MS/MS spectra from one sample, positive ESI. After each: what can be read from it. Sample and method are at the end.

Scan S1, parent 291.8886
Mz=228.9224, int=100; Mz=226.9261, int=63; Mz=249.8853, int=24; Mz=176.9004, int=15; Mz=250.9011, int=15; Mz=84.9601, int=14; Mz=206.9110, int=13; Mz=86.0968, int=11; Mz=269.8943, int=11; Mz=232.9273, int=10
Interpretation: Reads as inorganic or metal-containing ion. Retention time: 14.4 min.

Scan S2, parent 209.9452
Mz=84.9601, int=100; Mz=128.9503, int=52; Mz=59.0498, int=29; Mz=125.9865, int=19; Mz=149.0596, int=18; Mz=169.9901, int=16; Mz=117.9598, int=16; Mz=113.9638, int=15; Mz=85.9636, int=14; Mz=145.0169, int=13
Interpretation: Likely iron adduct ion: FeC3H6O7+. Retention time: 14.5 min.

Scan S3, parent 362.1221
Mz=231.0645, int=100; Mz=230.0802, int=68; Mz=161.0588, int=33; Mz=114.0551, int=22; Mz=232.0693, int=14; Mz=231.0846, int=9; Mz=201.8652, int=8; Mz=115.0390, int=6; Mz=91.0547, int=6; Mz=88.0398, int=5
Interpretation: Tentative composition C18H20NO7+. Retention time: 14.9 min.
Peak assignments: 231.0645 C13H11O4+; 230.0802 C13H12NO3+; 161.0588 C10H9O2+; 115.0390 C5H7O3+; 114.0551 C5H8NO2+; 91.0547 C7H7+; 88.0398 C3H6NO2+

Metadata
Listed for the study as a whole: Bacteria, Fungi
Acquired on: Q Exactive Plus
This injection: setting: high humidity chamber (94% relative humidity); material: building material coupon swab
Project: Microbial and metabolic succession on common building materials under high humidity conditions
Keywords: metabolomics, built environment
Accession: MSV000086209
